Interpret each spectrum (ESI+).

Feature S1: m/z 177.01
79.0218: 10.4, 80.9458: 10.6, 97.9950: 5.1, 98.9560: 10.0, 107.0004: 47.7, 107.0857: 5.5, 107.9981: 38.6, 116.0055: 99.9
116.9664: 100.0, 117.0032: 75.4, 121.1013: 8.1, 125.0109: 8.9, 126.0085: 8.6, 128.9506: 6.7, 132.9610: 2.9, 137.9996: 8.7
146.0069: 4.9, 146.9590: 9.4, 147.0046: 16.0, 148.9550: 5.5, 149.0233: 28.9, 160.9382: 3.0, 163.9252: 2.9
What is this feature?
Not annotated. Elutes at 132 s.

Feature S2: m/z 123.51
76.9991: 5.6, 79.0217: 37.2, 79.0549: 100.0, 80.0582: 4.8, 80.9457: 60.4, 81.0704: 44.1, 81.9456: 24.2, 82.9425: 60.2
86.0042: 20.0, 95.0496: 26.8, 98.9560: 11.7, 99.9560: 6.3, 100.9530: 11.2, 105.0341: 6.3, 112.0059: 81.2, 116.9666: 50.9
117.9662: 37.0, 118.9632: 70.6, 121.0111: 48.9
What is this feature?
Not annotated. Elutes at 129 s.

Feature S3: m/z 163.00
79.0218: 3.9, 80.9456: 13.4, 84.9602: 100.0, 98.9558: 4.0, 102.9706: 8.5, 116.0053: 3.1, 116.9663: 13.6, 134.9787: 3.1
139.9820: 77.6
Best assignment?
Reads as inorganic or metal-containing ion. Elutes at 122 s.

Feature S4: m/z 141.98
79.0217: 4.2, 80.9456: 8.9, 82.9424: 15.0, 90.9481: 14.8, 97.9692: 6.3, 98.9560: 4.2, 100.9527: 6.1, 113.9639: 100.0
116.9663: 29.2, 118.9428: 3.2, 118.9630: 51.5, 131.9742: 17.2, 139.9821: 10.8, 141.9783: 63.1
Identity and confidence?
Reads as inorganic or metal-containing ion. Elutes at 128 s.

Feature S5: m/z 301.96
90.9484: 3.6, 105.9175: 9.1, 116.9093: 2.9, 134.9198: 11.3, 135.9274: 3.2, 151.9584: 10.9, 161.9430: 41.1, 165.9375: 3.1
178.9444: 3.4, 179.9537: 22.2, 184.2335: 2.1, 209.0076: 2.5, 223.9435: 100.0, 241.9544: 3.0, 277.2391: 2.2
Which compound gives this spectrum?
Reads as inorganic or metal-containing ion. Elutes at 130 s.

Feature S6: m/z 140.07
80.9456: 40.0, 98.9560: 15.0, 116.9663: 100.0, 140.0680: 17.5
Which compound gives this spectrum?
Reads as inorganic or metal-containing ion. Elutes at 125 s.

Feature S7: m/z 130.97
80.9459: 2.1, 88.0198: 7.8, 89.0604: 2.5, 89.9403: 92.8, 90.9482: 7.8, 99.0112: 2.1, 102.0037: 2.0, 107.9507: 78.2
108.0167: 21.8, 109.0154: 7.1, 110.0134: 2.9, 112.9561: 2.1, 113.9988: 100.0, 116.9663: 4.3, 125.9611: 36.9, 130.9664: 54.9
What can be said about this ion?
Reads as inorganic or metal-containing ion. Elutes at 135 s.

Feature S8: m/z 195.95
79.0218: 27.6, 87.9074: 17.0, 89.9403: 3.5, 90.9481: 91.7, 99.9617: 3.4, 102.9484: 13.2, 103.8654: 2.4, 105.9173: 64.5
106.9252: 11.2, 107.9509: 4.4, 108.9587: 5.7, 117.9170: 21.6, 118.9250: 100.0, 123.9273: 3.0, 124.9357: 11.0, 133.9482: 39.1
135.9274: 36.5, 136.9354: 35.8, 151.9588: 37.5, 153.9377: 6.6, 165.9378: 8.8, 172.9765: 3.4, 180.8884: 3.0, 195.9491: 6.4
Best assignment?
Reads as inorganic or metal-containing ion. Elutes at 123 s.

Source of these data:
Acquired on: Q Exactive
Preparation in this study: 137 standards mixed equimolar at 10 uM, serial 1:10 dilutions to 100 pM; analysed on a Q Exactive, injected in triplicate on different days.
This injection: material: mixture of 137 standard compounds; dose: 10 uM; method: Q Exactive; run type: standard
Project: 137 Standarts QE No Background
Tags: Calibration Curve, 137 Standards
